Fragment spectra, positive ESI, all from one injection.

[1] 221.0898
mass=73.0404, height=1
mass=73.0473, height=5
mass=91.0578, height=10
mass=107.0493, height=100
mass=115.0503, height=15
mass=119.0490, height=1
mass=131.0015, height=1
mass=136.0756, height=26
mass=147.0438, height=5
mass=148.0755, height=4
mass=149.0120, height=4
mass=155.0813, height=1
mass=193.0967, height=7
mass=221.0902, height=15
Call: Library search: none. Formula: undetermined. By mass alone: 136.0756 C8H10NO+, 115.0503 C4H7N2O2+, 107.0493 C7H7O+. Possible markers: 136.0756 (tyrosine immonium). Retention time: 0.3 min.

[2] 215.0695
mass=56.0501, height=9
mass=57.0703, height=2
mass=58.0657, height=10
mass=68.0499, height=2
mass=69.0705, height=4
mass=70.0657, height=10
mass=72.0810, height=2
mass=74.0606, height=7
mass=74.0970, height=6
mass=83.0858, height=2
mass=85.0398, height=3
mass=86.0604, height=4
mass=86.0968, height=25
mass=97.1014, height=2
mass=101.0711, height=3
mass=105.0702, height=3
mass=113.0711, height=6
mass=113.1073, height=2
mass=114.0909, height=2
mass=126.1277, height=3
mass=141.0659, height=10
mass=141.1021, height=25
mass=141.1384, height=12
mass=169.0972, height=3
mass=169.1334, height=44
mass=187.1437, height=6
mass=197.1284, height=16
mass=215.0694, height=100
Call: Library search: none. Formula: undetermined. By mass alone: 113.0711 C5H9N2O+, 105.0702 C8H9+, 101.0711 C4H9N2O+, 86.0968 C5H12N+, 86.0604 C4H8NO+, 85.0398 C3H5N2O+, 72.0810 C4H10N+. Possible markers: 86.0968 (leucine or isoleucine immonium). Retention time: 0.3 min.

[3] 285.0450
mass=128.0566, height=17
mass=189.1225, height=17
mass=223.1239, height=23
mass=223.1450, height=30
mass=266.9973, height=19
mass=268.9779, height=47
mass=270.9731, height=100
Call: Likely inorganic or metal-containing ion. Estimated probability 0.80. Retention time: 0.2 min.

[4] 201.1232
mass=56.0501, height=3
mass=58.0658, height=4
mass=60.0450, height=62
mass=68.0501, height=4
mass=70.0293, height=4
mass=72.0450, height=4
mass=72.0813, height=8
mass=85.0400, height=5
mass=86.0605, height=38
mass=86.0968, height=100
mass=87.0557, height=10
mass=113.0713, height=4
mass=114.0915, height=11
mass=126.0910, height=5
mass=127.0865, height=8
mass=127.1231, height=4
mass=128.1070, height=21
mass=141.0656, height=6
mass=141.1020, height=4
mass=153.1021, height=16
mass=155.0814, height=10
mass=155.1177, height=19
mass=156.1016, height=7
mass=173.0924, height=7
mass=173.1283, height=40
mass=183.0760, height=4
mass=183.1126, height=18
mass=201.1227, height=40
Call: C9H17N2O3+; most likely C9H16N2O3 as [M+H]+. No structure assigned. Likely class: Carboxylic acids and derivatives. Estimated probability 0.87. Retention time: 0.3 min.
Chance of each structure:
- CC(C)CC1N=C(O)C(CO)N=C1O as [M+H]+, p=30%
- Cyclo-(Ile-Ser), CCC(C)C1NC(=O)C(CO)NC1=O as [M+H]+, p=14%
- Serylleucine, CC(C)CC(NC(=O)C(N)CO)C(=O)O as [M+H-H2O]+, p=5%
- something else, p=51%
Peaks:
- m/z 60.0450 C2H6NO+
- m/z 68.0501 C4H6N+
- m/z 70.0293 C3H4NO+
- m/z 72.0813 C4H10N+
- m/z 85.0400 C3H5N2O+
- m/z 86.0605 C4H8NO+
- m/z 86.0968 C5H12N+
- m/z 87.0557 C3H7N2O+
- m/z 114.0915 C6H12NO+ (C3H5NO2 lost)
- m/z 126.0910 C7H12NO+ (C2H5NO2 lost)
- m/z 127.0865 C6H11N2O+ (C3H6O2 lost)
- m/z 127.1231 C7H15N2+ (C2H2O3 lost)
- m/z 128.1070 C7H14NO+ (C2H3NO2 lost)
- m/z 141.0656 C6H9N2O2+ (C3H8O lost)
- m/z 141.1020 C7H13N2O+ (C2H4O2 lost)
- m/z 153.1021 C8H13N2O+ (CH4O2 lost)
- m/z 155.0814 C7H11N2O2+ (C2H6O lost)
- m/z 155.1177 C8H15N2O+ (CH2O2 lost)
- m/z 156.1016 C8H14NO2+ (CH3NO lost)
- m/z 173.0924 C7H13N2O3+ (C2H4 lost)
- m/z 173.1283 C8H17N2O2+ (CO lost)
- m/z 183.1126 C9H15N2O2+ (H2O lost)
- m/z 201.1227 C9H17N2O3+ precursor

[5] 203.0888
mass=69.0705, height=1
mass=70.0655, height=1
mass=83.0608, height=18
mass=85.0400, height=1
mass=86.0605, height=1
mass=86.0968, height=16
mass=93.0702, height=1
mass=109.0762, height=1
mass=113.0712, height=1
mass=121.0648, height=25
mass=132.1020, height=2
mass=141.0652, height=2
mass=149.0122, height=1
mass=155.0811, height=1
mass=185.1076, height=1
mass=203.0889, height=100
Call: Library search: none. Formula: undetermined. By mass alone: 109.0762 C6H9N2+, 93.0702 C7H9+, 83.0608 C4H7N2+. Retention time: 0.3 min.

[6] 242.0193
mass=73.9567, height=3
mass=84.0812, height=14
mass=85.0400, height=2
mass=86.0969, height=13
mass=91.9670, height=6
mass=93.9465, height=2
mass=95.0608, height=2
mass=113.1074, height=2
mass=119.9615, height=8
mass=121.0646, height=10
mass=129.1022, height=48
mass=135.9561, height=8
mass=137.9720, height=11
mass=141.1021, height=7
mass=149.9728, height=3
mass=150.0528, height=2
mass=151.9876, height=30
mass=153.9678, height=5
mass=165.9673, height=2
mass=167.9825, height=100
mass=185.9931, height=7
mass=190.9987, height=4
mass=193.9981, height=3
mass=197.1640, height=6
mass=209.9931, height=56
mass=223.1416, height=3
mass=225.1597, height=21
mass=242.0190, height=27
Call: Likely inorganic or metal-containing ion. Estimated probability 0.80. Retention time: 0.3 min.

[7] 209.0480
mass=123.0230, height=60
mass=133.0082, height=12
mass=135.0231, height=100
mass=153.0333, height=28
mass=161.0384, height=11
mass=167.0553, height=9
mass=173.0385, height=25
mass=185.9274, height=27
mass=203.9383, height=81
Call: Likely inorganic or metal-containing ion. This scan alone may not settle the call. Estimated probability 0.78. Retention time: 0.2 min.

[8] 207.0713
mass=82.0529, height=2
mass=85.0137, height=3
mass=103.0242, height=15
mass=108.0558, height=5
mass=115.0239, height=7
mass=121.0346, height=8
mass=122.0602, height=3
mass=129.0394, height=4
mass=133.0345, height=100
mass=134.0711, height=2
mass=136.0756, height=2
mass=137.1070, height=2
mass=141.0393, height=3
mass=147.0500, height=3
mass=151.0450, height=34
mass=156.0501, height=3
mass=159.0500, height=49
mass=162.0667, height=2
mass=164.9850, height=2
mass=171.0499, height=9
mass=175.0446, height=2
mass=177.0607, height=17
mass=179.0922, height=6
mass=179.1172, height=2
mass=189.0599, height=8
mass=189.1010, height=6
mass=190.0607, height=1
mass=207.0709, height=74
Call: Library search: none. Formula: undetermined. Mass differences fit CH2O to 177.0607. By mass alone: 108.0558 C5H6N3+. Retention time: 0.3 min.

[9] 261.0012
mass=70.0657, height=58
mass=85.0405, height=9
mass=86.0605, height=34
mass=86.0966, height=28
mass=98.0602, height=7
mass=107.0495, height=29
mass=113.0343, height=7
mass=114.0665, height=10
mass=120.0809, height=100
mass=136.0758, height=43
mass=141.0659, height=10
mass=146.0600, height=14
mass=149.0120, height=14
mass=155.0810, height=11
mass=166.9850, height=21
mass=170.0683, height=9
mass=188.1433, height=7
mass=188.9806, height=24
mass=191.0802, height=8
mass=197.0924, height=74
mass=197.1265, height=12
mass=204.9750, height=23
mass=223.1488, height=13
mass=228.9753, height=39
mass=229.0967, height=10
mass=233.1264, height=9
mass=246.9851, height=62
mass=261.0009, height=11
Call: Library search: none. Formula: undetermined. Mass differences fit CH4O to 228.9753. By mass alone: 113.0343 C4H5N2O2+. Retention time: 0.3 min.

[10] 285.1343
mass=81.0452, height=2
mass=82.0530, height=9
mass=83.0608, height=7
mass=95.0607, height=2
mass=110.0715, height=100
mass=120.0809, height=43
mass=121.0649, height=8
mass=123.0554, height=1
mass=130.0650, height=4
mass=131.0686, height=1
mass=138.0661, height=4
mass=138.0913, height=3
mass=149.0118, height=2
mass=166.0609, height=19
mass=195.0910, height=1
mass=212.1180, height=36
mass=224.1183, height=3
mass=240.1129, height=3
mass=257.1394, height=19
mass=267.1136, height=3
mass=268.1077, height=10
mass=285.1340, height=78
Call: Likely CYCLO(-HIS-PHE), O=C1NC(Cc2cnc[nH]2)C(=O)NC1Cc1ccccc1 or a close isomer (C15H16N4O2, [M+H]+). Estimated probability 0.71. Retention time: 0.3 min.
Chance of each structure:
- CYCLO(-HIS-PHE), O=C1NC(Cc2cnc[nH]2)C(=O)NC1Cc1ccccc1 as [M+H]+, p=71%
- Phe-his, NC(Cc1ccccc1)C(=O)NC(Cc1cnc[nH]1)C(=O)O as [M+H-H2O]+, p=9%
- something else, p=20%
Peaks:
- m/z 83.0608 C4H7N2+
- m/z 110.0715 C5H8N3+
- m/z 120.0809 C8H10N+
- m/z 121.0649 C8H9O+
- m/z 166.0609 C7H8N3O2+
- m/z 212.1180 C13H14N3+ (C2H3NO2 lost)
- m/z 257.1394 C14H17N4O+ (CO lost)
- m/z 268.1077 C15H14N3O2+ (NH3 lost)
- m/z 285.1340 C15H17N4O2+ precursor

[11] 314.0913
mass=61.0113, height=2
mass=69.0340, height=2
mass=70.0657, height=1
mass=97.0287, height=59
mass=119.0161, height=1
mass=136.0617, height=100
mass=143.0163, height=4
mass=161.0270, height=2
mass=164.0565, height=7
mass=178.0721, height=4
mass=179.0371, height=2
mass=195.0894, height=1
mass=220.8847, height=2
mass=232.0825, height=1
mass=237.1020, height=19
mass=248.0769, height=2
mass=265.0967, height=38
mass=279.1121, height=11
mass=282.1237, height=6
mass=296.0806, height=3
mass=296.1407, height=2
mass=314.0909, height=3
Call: Tentatively 5'-Deoxy-5'-(methylsulfinyl)adenosine, C[S+]([O-])CC1OC(n2cnc3c(N)ncnc32)C(O)C1O (C11H15N5O4S, [M+H]+). Likely class: 5'-deoxyribonucleosides. Estimated probability 0.69. Retention time: 0.3 min.
Chance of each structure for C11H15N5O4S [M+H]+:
- 5'-Deoxy-5'-(methylsulfinyl)adenosine, C[S+]([O-])CC1OC(n2cnc3c(N)ncnc32)C(O)C1O, p=69%
- something else, p=31%
Peaks:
- m/z 97.0287 C5H5O2+
- m/z 136.0617 C5H6N5+
- m/z 164.0565 C6H6N5O+
- m/z 314.0909 C11H16N5O4S+ precursor

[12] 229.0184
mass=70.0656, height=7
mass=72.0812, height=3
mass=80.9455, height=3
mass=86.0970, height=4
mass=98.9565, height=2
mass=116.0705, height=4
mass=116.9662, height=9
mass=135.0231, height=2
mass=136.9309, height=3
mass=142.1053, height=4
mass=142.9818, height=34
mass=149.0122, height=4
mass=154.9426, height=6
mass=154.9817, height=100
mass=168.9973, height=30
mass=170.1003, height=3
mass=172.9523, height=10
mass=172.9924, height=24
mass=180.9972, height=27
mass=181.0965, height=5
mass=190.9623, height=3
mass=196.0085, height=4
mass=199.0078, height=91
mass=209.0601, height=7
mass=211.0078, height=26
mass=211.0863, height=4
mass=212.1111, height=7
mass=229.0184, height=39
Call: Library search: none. Formula: undetermined. Mass differences fit H2O to 211.0078, CH2O to 199.0078, C2H4O2 to 168.9973. Retention time: 0.3 min.

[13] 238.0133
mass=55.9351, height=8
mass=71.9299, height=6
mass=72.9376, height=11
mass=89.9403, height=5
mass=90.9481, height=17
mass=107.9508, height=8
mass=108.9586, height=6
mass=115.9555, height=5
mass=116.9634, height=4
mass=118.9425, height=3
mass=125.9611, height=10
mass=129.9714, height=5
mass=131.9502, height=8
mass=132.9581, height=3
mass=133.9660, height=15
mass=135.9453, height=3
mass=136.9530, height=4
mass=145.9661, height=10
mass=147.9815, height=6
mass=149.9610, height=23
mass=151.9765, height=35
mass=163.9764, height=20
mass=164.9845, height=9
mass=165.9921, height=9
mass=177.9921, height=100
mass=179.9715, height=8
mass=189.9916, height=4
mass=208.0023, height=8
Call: Likely inorganic or metal-containing ion. Estimated probability 0.80. Retention time: 0.3 min.

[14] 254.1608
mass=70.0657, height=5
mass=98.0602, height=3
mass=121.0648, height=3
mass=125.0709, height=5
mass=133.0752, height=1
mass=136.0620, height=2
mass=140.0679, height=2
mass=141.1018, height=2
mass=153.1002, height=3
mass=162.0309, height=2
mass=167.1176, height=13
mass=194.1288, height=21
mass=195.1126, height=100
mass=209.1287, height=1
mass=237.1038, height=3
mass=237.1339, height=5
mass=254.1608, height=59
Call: Tentatively Verpacamide A, NC(N)=NCCCC1NC(=O)C2CCCN2C1=O or a related isomer (C11H19N5O2, [M+H]+). Estimated probability 0.60. Retention time: 0.3 min.
Chance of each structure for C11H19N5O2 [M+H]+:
- Verpacamide A, NC(N)=NCCCC1NC(=O)C2CCCN2C1=O, p=60%
- something else, p=40%
Peaks:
- m/z 70.0657 C4H8N+
- m/z 125.0709 C6H9N2O+
- m/z 167.1176 C9H15N2O+ (C2H5N3O lost)
- m/z 194.1288 C10H16N3O+ (CH4N2O lost)
- m/z 195.1126 C10H15N2O2+ (CH5N3 lost)
- m/z 237.1339 C11H17N4O2+ (NH3 lost)
- m/z 254.1608 C11H20N5O2+ precursor

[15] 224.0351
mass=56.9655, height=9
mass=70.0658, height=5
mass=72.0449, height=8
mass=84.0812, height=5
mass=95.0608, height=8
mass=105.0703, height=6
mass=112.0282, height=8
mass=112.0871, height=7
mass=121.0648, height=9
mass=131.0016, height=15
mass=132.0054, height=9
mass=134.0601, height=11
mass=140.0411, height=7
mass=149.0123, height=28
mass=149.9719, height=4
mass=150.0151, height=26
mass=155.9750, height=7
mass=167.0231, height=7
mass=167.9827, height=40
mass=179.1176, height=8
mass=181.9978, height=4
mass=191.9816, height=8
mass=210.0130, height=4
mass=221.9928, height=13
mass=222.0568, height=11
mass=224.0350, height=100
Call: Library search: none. Formula: undetermined. By mass alone: 95.0608 C5H7N2+, 72.0449 C3H6NO+. Retention time: 0.3 min.

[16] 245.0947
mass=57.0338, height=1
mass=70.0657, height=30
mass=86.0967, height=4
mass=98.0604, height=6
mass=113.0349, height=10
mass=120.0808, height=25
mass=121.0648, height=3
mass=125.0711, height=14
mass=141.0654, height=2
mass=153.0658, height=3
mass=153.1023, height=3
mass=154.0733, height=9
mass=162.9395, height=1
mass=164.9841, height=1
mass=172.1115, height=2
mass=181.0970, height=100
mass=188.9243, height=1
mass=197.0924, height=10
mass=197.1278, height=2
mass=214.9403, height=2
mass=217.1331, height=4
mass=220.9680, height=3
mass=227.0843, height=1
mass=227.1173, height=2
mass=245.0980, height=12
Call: Tentatively Cyclo(L-Pro-OMet), C[S+]([O-])CCC1NC(=O)C2CCCN2C1=O or a related isomer (C10H16N2O3S, [M+H]+). Likely class: Carboxylic acids and derivatives. Estimated probability 0.55. Retention time: 0.3 min.
Chance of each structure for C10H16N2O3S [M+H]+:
- Cyclo(L-Pro-OMet), C[S+]([O-])CCC1NC(=O)C2CCCN2C1=O, p=55%
- something else, p=45%
Peaks:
- m/z 70.0657 C4H8N+
- m/z 98.0604 C5H8NO+
- m/z 113.0349 C4H5N2O2+
- m/z 120.0808 C8H10N+
- m/z 125.0711 C6H9N2O+
- m/z 181.0970 C9H13N2O2+ (CH4OS lost)
- m/z 197.0924 C9H13N2O3+ (CH4S lost)
- m/z 245.0980 C10H17N2O3S+ precursor

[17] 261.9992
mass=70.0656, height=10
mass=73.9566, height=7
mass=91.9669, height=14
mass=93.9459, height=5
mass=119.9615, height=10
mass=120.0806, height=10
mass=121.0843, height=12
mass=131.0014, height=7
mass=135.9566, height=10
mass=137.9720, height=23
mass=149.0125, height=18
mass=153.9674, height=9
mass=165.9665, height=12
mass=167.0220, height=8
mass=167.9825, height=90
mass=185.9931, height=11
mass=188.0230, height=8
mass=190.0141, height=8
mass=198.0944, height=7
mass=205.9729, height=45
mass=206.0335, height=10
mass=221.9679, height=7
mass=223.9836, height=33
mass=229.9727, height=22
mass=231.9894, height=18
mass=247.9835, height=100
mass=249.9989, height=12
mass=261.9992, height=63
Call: Likely inorganic or metal-containing ion. Estimated probability 0.80. Retention time: 0.3 min.

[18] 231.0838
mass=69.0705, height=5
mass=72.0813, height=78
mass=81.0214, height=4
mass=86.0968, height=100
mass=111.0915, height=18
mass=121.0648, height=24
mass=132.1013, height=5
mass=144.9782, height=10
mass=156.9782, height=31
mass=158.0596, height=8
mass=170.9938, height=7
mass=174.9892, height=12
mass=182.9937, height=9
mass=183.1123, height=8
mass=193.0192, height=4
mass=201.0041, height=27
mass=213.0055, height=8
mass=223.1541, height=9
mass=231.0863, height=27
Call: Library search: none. Formula: undetermined. By mass alone: 121.0648 C8H9O+, 111.0915 C6H11N2+. Retention time: 0.3 min.

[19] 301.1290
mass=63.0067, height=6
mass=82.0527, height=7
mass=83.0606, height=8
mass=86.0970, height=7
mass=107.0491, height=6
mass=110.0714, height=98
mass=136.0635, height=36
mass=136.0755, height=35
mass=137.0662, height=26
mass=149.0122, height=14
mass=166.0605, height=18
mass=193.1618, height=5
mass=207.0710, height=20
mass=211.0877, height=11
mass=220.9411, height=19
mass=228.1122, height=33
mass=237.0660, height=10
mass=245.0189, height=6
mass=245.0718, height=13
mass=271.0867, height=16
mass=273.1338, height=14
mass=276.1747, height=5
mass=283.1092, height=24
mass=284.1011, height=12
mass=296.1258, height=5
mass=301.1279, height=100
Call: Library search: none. Formula candidates: C15H17N4O3+, score 0.81. If right, neutral C15H16N4O3, [M+H]+. If C15H17N4O3+: main product ions: 237.0660 C14H9N2O2+, 211.0877 C13H11N2O+, 166.0605 C7H8N3O2+, 136.0755 C8H10NO+, 110.0714 C5H8N3+, 107.0491 C7H7O+, 86.0970 C5H12N+, 83.0606 C4H7N2+. Mass differences fit CO to 273.1338. Retention time: 0.3 min.

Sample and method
Mass spectrometer: Q Exactive HF
Study design: Non-targeted metabolomics compares Pseudomonas donghuensis SVBP6 wild type with a mutant strain, sampled at different growth phases, to find a fungistatic metabolite. Medium-only controls and blanks are included.
Run type: medium control
Title: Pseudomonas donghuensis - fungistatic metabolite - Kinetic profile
Keywords: Natural compounds, rhizobacteria, Membrane protein
